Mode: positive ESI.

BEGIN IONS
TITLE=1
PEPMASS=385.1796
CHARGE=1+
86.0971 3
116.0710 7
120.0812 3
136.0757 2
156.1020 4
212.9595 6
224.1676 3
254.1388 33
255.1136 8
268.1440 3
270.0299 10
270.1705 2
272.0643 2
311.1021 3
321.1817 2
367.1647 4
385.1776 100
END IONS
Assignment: Small ions: 156.1020 C8H14NO2+, 136.0757 C8H10NO+, 120.0812 C8H10N+, 116.0710 C5H10NO2+, 86.0971 C5H12N+. Formula candidates: C18H29N2O5S+ 0.26. It comes off at 4.5 min.

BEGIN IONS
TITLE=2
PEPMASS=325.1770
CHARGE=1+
86.0970 17 C5H12N+
115.0394 100 C5H7O3+
120.0811 78 C8H10N+
124.0760 24 C7H10NO+
138.0915 36 C8H12NO+ (loss of C8H13NO4)
166.0863 60 C9H12NO2+ (loss of C7H13NO3)
178.1228 89 C11H16NO+ (loss of C5H9NO4)
202.0865 40
219.1496 22 C13H19N2O+ (loss of C3H6O4)
234.1127 29 C13H16NO3+ (loss of C3H9NO2)
248.0918 46 C13H14NO4+ (loss of C3H11NO)
265.1199 23
265.1556 97 C14H21N2O3+ (loss of C2H4O2)
279.1702 54 C15H23N2O3+ (loss of CH2O2)
280.1182 30 C14H18NO5+ (loss of C2H7N)
293.1499 17 C15H21N2O4+ (loss of CH4O)
307.1655 79 C16H23N2O4+ (loss of H2O)
325.1758 51 precursor
END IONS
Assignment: Ion formula probably C16H25N2O5+. This scan alone may not settle the call. (p = 0.62). It comes off at 4.1 min.

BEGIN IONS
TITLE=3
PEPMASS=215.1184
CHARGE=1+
80.0501 2 C5H6N+ (loss of C8H9NO)
86.0970 1
91.0547 3 C7H7+ (loss of C6H8N2O)
121.0762 6 C7H9N2+ (loss of C6H6O)
139.0866 17 C7H11N2O+ (loss of C6H4)
160.1121 11 C11H14N+ (loss of C2HNO)
170.0964 5 C12H12N+ (loss of CH3NO)
187.1230 23 C12H15N2+ (loss of CO)
197.1075 1 C13H13N2+ (loss of H2O)
215.1180 100 precursor
END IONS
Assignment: Ion formula C13H15N2O+; adduct and structure open. This scan alone may not settle the call. (p = 0.93). It comes off at 4.1 min.

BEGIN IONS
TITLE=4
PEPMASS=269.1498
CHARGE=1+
84.0450 7 C4H6NO+ (loss of C9H15NO3)
86.0970 67 C5H12N+ (loss of C8H9NO4)
87.1003 20
90.0555 7 C3H8NO2+ (loss of C10H13NO2)
96.0449 22 C5H6NO+ (loss of C8H15NO3)
98.0605 16 C5H8NO+ (loss of C8H13NO3)
128.0708 11 C6H10NO2+ (loss of C7H11NO2)
152.1070 65 C9H14NO+ (loss of C4H7NO3)
155.1626 7
156.0655 92 C7H10NO3+ (loss of C6H11NO)
180.1020 5 C10H14NO2+ (loss of C3H7NO2)
182.1539 7 C11H20NO+ (loss of C2HNO3)
183.1575 19
200.1840 9
227.1754 19
228.1422 5
228.1788 100
269.1499 20 precursor
END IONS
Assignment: Ion C13H21N2O4+, likely [M+H]+ of C13H20N2O4; structure open. This scan alone may not settle the call. (p = 0.72). It comes off at 4.2 min.

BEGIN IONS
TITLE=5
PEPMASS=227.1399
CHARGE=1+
86.0606 11 C4H8NO+ (loss of C7H11NO2)
86.0969 100 C5H12N+ (loss of C6H7NO3)
100.0761 8 C5H10NO+ (loss of C6H9NO2)
114.0552 9 C5H8NO2+ (loss of C6H11NO)
114.0916 12 C6H12NO+ (loss of C5H7NO2)
154.1590 9
167.1179 7 C9H15N2O+ (loss of C2H4O2)
181.1335 8 C10H17N2O+ (loss of CH2O2)
182.1539 14
199.1441 5 C10H19N2O2+ (loss of CO)
199.1805 7
210.1125 8 C11H16NO3+ (loss of NH3)
227.1392 69 precursor
END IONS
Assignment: Ion C11H19N2O3+, likely [M+H]+ of C11H18N2O3; structure open. (p = 0.85). It comes off at 4.0 min.
Possible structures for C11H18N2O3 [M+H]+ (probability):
  cyclo(L-Leu-L-4-Hyp), CC(C)CC1NC(=O)C2CC(O)CN2C1=O (0.15)
  CC(C)CC1NC(=O)C2C(O)CCN2C1=O (0.11)
  CCC(C)C1NC(=O)C2CC(O)CN2C1=O (0.06)
  CCC(C)C1NC(=O)C2C(O)CCN2C1=O (0.04)
  CC(C)CC1N=C(O)C2CCC(O)N2C1=O (0.03)
  none of these (0.61)

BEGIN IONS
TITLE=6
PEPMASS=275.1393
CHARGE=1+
100.0761 14 C5H10NO+ (loss of C10H9NO2)
153.0659 5 C7H9N2O2+ (loss of C8H10O)
160.1121 13 C11H14N+ (loss of C4H5NO3)
170.0964 7 C12H12N+ (loss of C3H7NO3)
187.1230 67 C12H15N2+ (loss of C3H4O3)
215.1179 100 C13H15N2O+ (loss of C2H4O2)
243.1127 53 C14H15N2O2+ (loss of CH4O)
247.1440 9 C14H19N2O2+ (loss of CO)
275.1389 29 precursor
END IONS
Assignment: Tentatively Gallaecimonamide C, COC12CCCN1C(=O)C(Cc1ccccc1)NC2=O or a related isomer (C15H18N2O3, [M+H]+). (p = 0.51). It comes off at 4.2 min.
Possible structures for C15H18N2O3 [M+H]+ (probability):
  Gallaecimonamide C, COC12CCCN1C(=O)C(Cc1ccccc1)NC2=O (0.51)
  COC(=O)C1CCC2NC(Cc3ccccc3)C(=O)N21 (0.03)
  none of these (0.46)

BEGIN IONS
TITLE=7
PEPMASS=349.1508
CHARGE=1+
132.0479 5
142.0864 45 C7H12NO2+
149.0745 6
190.0612 25 C9H8N3O2+ (loss of C7H13NO3)
200.0456 72 C10H6N3O2+ (loss of C6H15NO3)
208.0718 23 C9H10N3O3+ (loss of C7H11NO2)
218.0562 28 C10H8N3O3+ (loss of C6H13NO2)
219.1163 35
236.0667 23 C10H10N3O4+ (loss of C6H11NO)
285.1346 64 C15H17N4O2+ (loss of CH2O2 + H2O)
303.1452 54 C15H19N4O3+ (loss of CH2O2)
331.1387 100
331.1696 10
349.1496 45 precursor
END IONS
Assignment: Ion formula probably C16H21N4O5+. (p = 0.51). It comes off at 4.0 min.

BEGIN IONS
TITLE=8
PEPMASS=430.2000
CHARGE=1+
86.0607 7 C4H8NO+
86.0971 16 C5H12N+
107.0496 12 C7H7O+
120.0811 10 C8H10N+
132.0657 21 C5H10NO3+
136.0756 7 C8H10NO+
137.0711 28 C7H9N2O+
160.0757 5 C10H10NO+
193.1338 100 C11H17N2O+
221.1286 90 C12H17N2O2+
243.1129 71 C14H15N2O2+ (loss of C8H13NO4)
249.1236 16 C13H17N2O3+ (loss of C9H11NO3)
271.1078 99 C15H15N2O3+ (loss of C7H13NO3)
271.2014 9
299.1035 15 C16H15N2O4+ (loss of C6H13NO2)
332.1714 7
384.1921 12 C21H26N3O4+ (loss of CH2O2)
385.2232 6
END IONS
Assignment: Ion C22H28N3O6+, likely [M+H]+ of C22H27N3O6; structure open. (p = 0.75). It comes off at 4.1 min.

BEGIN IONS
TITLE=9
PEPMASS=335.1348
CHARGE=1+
136.0507 17 C6H6N3O+ (loss of C9H13NO4)
163.0615 6 C7H7N4O+ (loss of C8H12O4)
164.0455 30 C7H6N3O2+ (loss of C8H13NO3)
175.0616 28 C8H7N4O+ (loss of C7H12O4)
180.0405 19 C7H6N3O3+ (loss of C8H13NO2)
207.0515 18 C8H7N4O3+ (loss of C7H12O2)
208.0354 10 C8H6N3O4+ (loss of C7H13NO)
221.0671 39 C9H9N4O3+ (loss of C6H10O2)
222.0511 20 C9H8N3O4+ (loss of C6H11NO)
231.1242 100 C12H15N4O+ (loss of C3H4O4)
257.1036 11 C13H13N4O2+ (loss of C2H6O3)
271.1180 5
275.1140 30 C13H15N4O3+ (loss of C2H4O2)
289.1296 87 C14H17N4O3+ (loss of CH2O2)
291.1452 60 C14H19N4O3+ (loss of CO2)
303.1067 6
335.1306 21
END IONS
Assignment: Ion formula probably C15H19N4O5+. (p = 0.63). It comes off at 4.3 min.

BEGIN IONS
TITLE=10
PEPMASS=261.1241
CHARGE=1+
86.0606 14 C4H8NO+ (loss of C10H9NO2)
86.0970 10 C5H12N+ (loss of C9H5NO3)
114.0553 9 C5H8NO2+ (loss of C9H9NO)
120.0811 100 C8H10N+ (loss of C6H7NO3)
136.0758 9 C8H10NO+ (loss of C6H7NO2)
160.1122 7 C11H14N+ (loss of C3H3NO3)
170.0963 6 C12H12N+ (loss of C2H5NO3)
187.1231 39 C12H15N2+ (loss of C2H2O3)
188.1072 6 C12H14NO+ (loss of C2H3NO2)
215.1181 63 C13H15N2O+ (loss of CH2O2)
233.1287 6 C13H17N2O2+ (loss of CO)
243.1129 29 C14H15N2O2+ (loss of H2O)
261.1236 68 precursor
END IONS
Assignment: Likely cyclo(-L-Phe-D-6-Hyp), O=C1C(Cc2ccccc2)N=C(O)C2(O)CCCN12 or a close isomer (C14H16N2O3, [M+H]+). (p = 0.72). It comes off at 4.1 min.
Possible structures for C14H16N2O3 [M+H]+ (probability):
  cyclo(Phe-4-Hyp), O=C1C(Cc2ccccc2)N=C(O)C2CC(O)CN12 (0.30)
  cyclo(-L-Phe-D-6-Hyp), O=C1C(Cc2ccccc2)N=C(O)C2(O)CCCN12 (0.22)
  O=C1NC(Cc2ccccc2)C(=O)N2CCC(O)C12 (0.08)
  3S-hydroxylcyclo(S-Pro-S-Phe), O=C1NC(Cc2ccccc2)C(=O)N2C(O)CCC12 (0.06)
  none of these (0.34)

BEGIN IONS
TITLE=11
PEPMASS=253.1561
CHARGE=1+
86.0971 5 C5H12N+ (loss of C8H9NO3)
87.1003 2
112.0762 5 C6H10NO+ (loss of C7H11NO2)
140.0706 4 C7H10NO2+ (loss of C6H11NO)
151.0867 5 C8H11N2O+ (loss of C5H10O2)
153.0662 3 C7H9N2O2+ (loss of C6H12O)
154.0698 4
167.1178 4 C9H15N2O+ (loss of C4H6O2)
169.0973 4 C8H13N2O2+ (loss of C5H8O)
189.1221 2
207.1318 12
207.1496 11 C12H19N2O+ (loss of CH2O2)
211.1443 6 C11H19N2O2+ (loss of C2H2O)
212.1477 30
224.1156 11 C11H16N2O3+•
225.1598 9 C12H21N2O2+ (loss of CO)
235.1449 6 C13H19N2O2+ (loss of H2O)
253.1560 100 precursor
END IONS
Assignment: Ion formula probably C13H21N2O3+. (p = 0.74). It comes off at 4.2 min.

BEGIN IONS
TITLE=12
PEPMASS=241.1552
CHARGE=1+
98.0605 18 C5H8NO+ (loss of C7H13NO2)
100.0761 80 C5H10NO+ (loss of C7H11NO2)
112.0396 4 C5H6NO2+ (loss of C7H15NO)
114.0916 4 C6H12NO+ (loss of C6H9NO2)
125.0711 4 C6H9N2O+ (loss of C6H12O2)
128.0707 14 C6H10NO2+ (loss of C6H11NO)
130.0500 7 C5H8NO3+ (loss of C7H13N)
139.0867 5 C7H11N2O+ (loss of C5H10O2)
153.1387 4 C9H17N2+ (loss of C3H4O3)
181.1336 50 C10H17N2O+ (loss of C2H4O2)
195.1129 20 C10H15N2O2+ (loss of C2H6O)
209.1285 19 C11H17N2O2+ (loss of CH4O)
213.1598 11 C11H21N2O2+ (loss of CO)
223.1077 17
241.1546 100 precursor
END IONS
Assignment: Ion C12H21N2O3+, likely [M+H]+ of C12H20N2O3; structure open. (p = 0.85). It comes off at 4.0 min.
Possible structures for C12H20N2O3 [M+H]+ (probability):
  Gallaecimonamide B, COC12CCCN1C(=O)C(CC(C)C)NC2=O (0.21)
  Methylcordysinin A, COC1CCC2C(=O)NC(CC(C)C)C(=O)N12 (0.13)
  none of these (0.66)

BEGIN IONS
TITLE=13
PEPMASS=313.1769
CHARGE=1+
84.0450 10 C4H6NO+
86.0971 19 C5H12N+
112.0761 7 C6H10NO+
116.0710 7 C5H10NO2+ (loss of C10H15NO3)
118.0866 7 C5H12NO2+ (loss of C10H13NO3)
120.0811 23 C8H10N+ (loss of C7H15NO5)
140.0708 32 C7H10NO2+ (loss of C8H15NO3)
152.1071 9 C9H14NO+ (loss of C6H11NO4)
154.0864 27 C8H12NO2+ (loss of C7H13NO3)
168.1020 23 C9H14NO2+ (loss of C6H11NO3)
170.1177 67 C9H16NO2+ (loss of C6H9NO3)
182.0814 7 C9H12NO3+ (loss of C6H13NO2)
182.1179 7 C10H16NO2+ (loss of C5H9NO3)
199.1080 9 C9H15N2O3+ (loss of C6H10O2)
253.1546 13 C13H21N2O3+ (loss of C2H4O2)
267.1706 60 C14H23N2O3+ (loss of CH2O2)
295.1659 15 C15H23N2O4+ (loss of H2O)
313.1757 100 precursor
END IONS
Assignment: Ion formula probably C15H25N2O5+. (p = 0.59). It comes off at 4.2 min.

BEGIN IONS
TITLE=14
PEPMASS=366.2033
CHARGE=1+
86.0970 6 C5H12N+
137.0710 17 C7H9N2O+
165.0660 4 C8H9N2O2+
179.1180 42 C10H15N2O+ (loss of C8H13NO4)
193.1337 30 C11H17N2O+ (loss of C7H11NO4)
207.1129 100 C11H15N2O2+ (loss of C7H13NO3)
221.1285 81 C12H17N2O2+ (loss of C6H11NO3)
235.1078 22 C12H15N2O3+ (loss of C6H13NO2)
249.1234 16 C13H17N2O3+ (loss of C5H11NO2)
320.1969 18 C17H26N3O3+ (loss of CH2O2)
366.2027 11 precursor
END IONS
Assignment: Ion formula probably C18H28N3O5+. (p = 0.51). It comes off at 4.5 min.

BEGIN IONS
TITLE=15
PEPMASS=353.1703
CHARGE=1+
110.0604 5 C6H8NO+
122.0604 18 C7H8NO+
136.0758 4 C8H10NO+
150.1279 4 C10H16N+
178.1228 100 C11H16NO+ (loss of C6H9NO5)
224.1283 22 C12H18NO3+ (loss of C5H7NO3)
251.1027 5 C12H15N2O4+ (loss of C5H10O2)
307.1653 45 C16H23N2O4+ (loss of CH2O2)
353.1689 15 precursor
END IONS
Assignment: Ion C17H25N2O6+, likely [M+H]+ of C17H24N2O6; structure open. (p = 0.71). It comes off at 3.9 min.

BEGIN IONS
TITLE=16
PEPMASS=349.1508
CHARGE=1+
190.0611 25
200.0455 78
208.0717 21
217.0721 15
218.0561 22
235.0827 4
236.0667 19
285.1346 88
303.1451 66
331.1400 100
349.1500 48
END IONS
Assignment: Ion formula probably C19H22N2NaO3+. Another ion of the same compound would help confirm this. It comes off at 3.9 min.

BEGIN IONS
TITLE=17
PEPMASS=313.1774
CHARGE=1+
84.0451 6 C4H6NO+
86.0971 22 C5H12N+
98.0605 5 C5H8NO+
116.0710 5 C5H10NO2+ (loss of C10H15NO3)
120.0811 31 C8H10N+ (loss of C7H15NO5)
138.0914 5 C8H12NO+ (loss of C7H13NO4)
152.1071 6 C9H14NO+ (loss of C6H11NO4)
154.0865 21 C8H12NO2+ (loss of C7H13NO3)
166.1228 12 C10H16NO+ (loss of C5H9NO4)
168.1020 16 C9H14NO2+ (loss of C6H11NO3)
170.1177 39 C9H16NO2+ (loss of C6H9NO3)
182.0811 5 C9H12NO3+ (loss of C6H13NO2)
199.1080 7 C9H15N2O3+ (loss of C6H10O2)
200.0919 6 C9H14NO4+ (loss of C6H11NO)
214.1075 7 C10H16NO4+ (loss of C5H9NO)
267.1709 32 C14H23N2O3+ (loss of CH2O2)
295.1667 13 C15H23N2O4+ (loss of H2O)
313.1758 100 precursor
END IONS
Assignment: Ion formula probably C15H25N2O5+. (p = 0.59). It comes off at 4.1 min.

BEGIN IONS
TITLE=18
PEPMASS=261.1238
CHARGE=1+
86.0606 8 C4H8NO+ (loss of C10H9NO2)
114.0552 10 C5H8NO2+ (loss of C9H9NO)
120.0809 100 C8H10N+ (loss of C6H7NO3)
131.0492 5 C9H7O+ (loss of C5H10N2O2)
160.1120 13 C11H14N+ (loss of C3H3NO3)
170.0963 7 C12H12N+ (loss of C2H5NO3)
187.1229 63 C12H15N2+ (loss of C2H2O3)
188.1069 9 C12H14NO+ (loss of C2H3NO2)
215.1178 95 C13H15N2O+ (loss of CH2O2)
243.1127 48 C14H15N2O2+ (loss of H2O)
261.1233 49 precursor
END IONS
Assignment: Likely cyclo(-L-Phe-D-6-Hyp), O=C1C(Cc2ccccc2)N=C(O)C2(O)CCCN12 or a close isomer (C14H16N2O3, [M+H]+). (p = 0.72). It comes off at 4.0 min.
Possible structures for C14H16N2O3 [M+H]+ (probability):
  cyclo(Phe-4-Hyp), O=C1C(Cc2ccccc2)N=C(O)C2CC(O)CN12 (0.30)
  cyclo(-L-Phe-D-6-Hyp), O=C1C(Cc2ccccc2)N=C(O)C2(O)CCCN12 (0.22)
  O=C1NC(Cc2ccccc2)C(=O)N2CCC(O)C12 (0.08)
  3S-hydroxylcyclo(S-Pro-S-Phe), O=C1NC(Cc2ccccc2)C(=O)N2C(O)CCC12 (0.06)
  none of these (0.34)

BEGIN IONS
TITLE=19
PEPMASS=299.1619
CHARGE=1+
116.0709 4 C5H10NO2+ (loss of C9H13NO3)
126.0916 25 C7H12NO+ (loss of C7H11NO4)
136.0758 14 C8H10NO+ (loss of C6H13NO4)
138.0551 21 C7H8NO2+ (loss of C7H15NO3)
138.0914 10 C8H12NO+ (loss of C6H11NO4)
140.0707 4 C7H10NO2+ (loss of C7H13NO3)
154.0863 100 C8H12NO2+ (loss of C6H11NO3)
164.0706 33 C9H10NO2+ (loss of C5H13NO3)
182.0813 60 C9H12NO3+ (loss of C5H11NO2)
235.1441 10 C13H19N2O2+ (loss of CH2O2 + H2O)
253.1550 37 C13H21N2O3+ (loss of CH2O2)
281.1499 7 C14H21N2O4+ (loss of H2O)
299.1641 15 precursor
END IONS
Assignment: Ion C14H23N2O5+, likely [M+H]+ of C14H22N2O5; structure open. This scan alone may not settle the call. (p = 0.76). It comes off at 4.1 min.

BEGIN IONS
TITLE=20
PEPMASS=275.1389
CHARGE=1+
100.0762 14 C5H10NO+ (loss of C10H9NO2)
120.0811 8 C8H10N+ (loss of C7H9NO3)
153.0661 5 C7H9N2O2+ (loss of C8H10O)
160.1121 13 C11H14N+ (loss of C4H5NO3)
170.0965 7 C12H12N+ (loss of C3H7NO3)
187.1231 66 C12H15N2+ (loss of C3H4O3)
215.1181 100 C13H15N2O+ (loss of C2H4O2)
234.1102 18
243.1129 54 C14H15N2O2+ (loss of CH4O)
247.1442 13 C14H19N2O2+ (loss of CO)
275.1391 37 precursor
END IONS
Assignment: Tentatively Gallaecimonamide C, COC12CCCN1C(=O)C(Cc1ccccc1)NC2=O or a related isomer (C15H18N2O3, [M+H]+). Likely class: Carboxylic acids and derivatives. (p = 0.51). It comes off at 4.3 min.
Possible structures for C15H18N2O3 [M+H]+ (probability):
  Gallaecimonamide C, COC12CCCN1C(=O)C(Cc1ccccc1)NC2=O (0.51)
  COC(=O)C1CCC2NC(Cc3ccccc3)C(=O)N21 (0.03)
  none of these (0.46)

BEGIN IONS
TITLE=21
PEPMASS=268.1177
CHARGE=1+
86.0970 45 C5H12N+ (loss of C8H6O5)
124.0759 5 C7H10NO+ (loss of C6H8O4)
134.0965 7 C9H12N+ (loss of C4H6O5)
154.1590 5
162.0914 16 C10H12NO+ (loss of C3H6O4)
180.1021 8 C10H14NO2+ (loss of C3H4O3)
182.1540 10
190.0863 18 C11H12NO2+ (loss of C2H6O3)
199.1805 5
208.0969 100 C11H14NO3+ (loss of C2H4O2)
210.1125 11 C11H16NO3+ (loss of C2H2O2)
227.1397 43
227.1751 59
268.1159 20 precursor
END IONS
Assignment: Ion formula probably C13H18NO5+. (p = 0.63). It comes off at 4.0 min.

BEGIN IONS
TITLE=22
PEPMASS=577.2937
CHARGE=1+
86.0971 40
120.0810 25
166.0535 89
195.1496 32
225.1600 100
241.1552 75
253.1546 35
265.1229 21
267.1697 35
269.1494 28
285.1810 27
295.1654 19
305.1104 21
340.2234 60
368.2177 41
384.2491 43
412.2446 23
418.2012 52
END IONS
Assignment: Small ions: 120.0810 C8H10N+, 86.0971 C5H12N+. Possible markers: 120.0810 (phenylalanine immonium), 86.0971 (leucine or isoleucine immonium). It comes off at 4.4 min.

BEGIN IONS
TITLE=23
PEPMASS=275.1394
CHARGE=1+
100.0760 14 C5H10NO+ (loss of C10H9NO2)
153.0657 5 C7H9N2O2+ (loss of C8H10O)
160.1120 15 C11H14N+ (loss of C4H5NO3)
170.0963 8 C12H12N+ (loss of C3H7NO3)
187.1228 71 C12H15N2+ (loss of C3H4O3)
215.1178 100 C13H15N2O+ (loss of C2H4O2)
243.1126 51 C14H15N2O2+ (loss of CH4O)
247.1438 8 C14H19N2O2+ (loss of CO)
275.1387 26 precursor
END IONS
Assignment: Tentatively Gallaecimonamide C, COC12CCCN1C(=O)C(Cc1ccccc1)NC2=O or a related isomer (C15H18N2O3, [M+H]+). (p = 0.51). It comes off at 4.1 min.
Possible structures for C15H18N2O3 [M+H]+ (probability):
  Gallaecimonamide C, COC12CCCN1C(=O)C(Cc1ccccc1)NC2=O (0.51)
  COC(=O)C1CCC2NC(Cc3ccccc3)C(=O)N21 (0.03)
  none of these (0.46)

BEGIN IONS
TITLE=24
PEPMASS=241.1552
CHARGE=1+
86.0970 5 C5H12N+ (loss of C7H9NO3)
98.0606 16 C5H8NO+ (loss of C7H13NO2)
100.0762 78 C5H10NO+ (loss of C7H11NO2)
114.0917 5 C6H12NO+ (loss of C6H9NO2)
125.0712 4 C6H9N2O+ (loss of C6H12O2)
128.0708 15 C6H10NO2+ (loss of C6H11NO)
153.1387 5 C9H17N2+ (loss of C3H4O3)
181.1337 51 C10H17N2O+ (loss of C2H4O2)
195.1126 4 C10H15N2O2+ (loss of C2H6O)
196.1333 5 C11H18NO2+ (loss of CH3NO)
209.1286 20 C11H17N2O2+ (loss of CH4O)
213.1599 12 C11H21N2O2+ (loss of CO)
241.1548 100 precursor
END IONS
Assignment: Ion C12H21N2O3+, likely [M+H]+ of C12H20N2O3; structure open. Likely class: Carboxylic acids and derivatives. (p = 0.86). It comes off at 4.3 min.
Possible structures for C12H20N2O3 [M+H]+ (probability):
  Gallaecimonamide B, COC12CCCN1C(=O)C(CC(C)C)NC2=O (0.21)
  Methylcordysinin A, COC1CCC2C(=O)NC(CC(C)C)C(=O)N12 (0.13)
  none of these (0.66)

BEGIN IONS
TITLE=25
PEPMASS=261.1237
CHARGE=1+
86.0606 7 C4H8NO+ (loss of C10H9NO2)
86.0970 17 C5H12N+ (loss of C9H5NO3)
114.0553 8 C5H8NO2+ (loss of C9H9NO)
120.0810 100 C8H10N+ (loss of C6H7NO3)
131.0493 4 C9H7O+ (loss of C5H10N2O2)
160.1121 9 C11H14N+ (loss of C3H3NO3)
170.0957 5 C12H12N+ (loss of C2H5NO3)
187.1230 48 C12H15N2+ (loss of C2H2O3)
188.1071 8 C12H14NO+ (loss of C2H3NO2)
188.1433 5
215.1180 75 C13H15N2O+ (loss of CH2O2)
233.1647 4
243.1129 39 C14H15N2O2+ (loss of H2O)
261.1232 45 precursor
END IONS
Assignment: Likely cyclo(-L-Phe-D-6-Hyp), O=C1C(Cc2ccccc2)N=C(O)C2(O)CCCN12 or a close isomer (C14H16N2O3, [M+H]+). (p = 0.72). It comes off at 4.2 min.
Possible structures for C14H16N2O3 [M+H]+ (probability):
  cyclo(Phe-4-Hyp), O=C1C(Cc2ccccc2)N=C(O)C2CC(O)CN12 (0.30)
  cyclo(-L-Phe-D-6-Hyp), O=C1C(Cc2ccccc2)N=C(O)C2(O)CCCN12 (0.22)
  O=C1NC(Cc2ccccc2)C(=O)N2CCC(O)C12 (0.08)
  3S-hydroxylcyclo(S-Pro-S-Phe), O=C1NC(Cc2ccccc2)C(=O)N2C(O)CCC12 (0.06)
  none of these (0.34)

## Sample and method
Source: Alteromonas
Acquired on: Q Exactive
Sample: genotype: wild type; medium: iron-supplemented medium; extract: PPL SPE, acidified to pH 2; method: native ESI with post-column iron addition
Data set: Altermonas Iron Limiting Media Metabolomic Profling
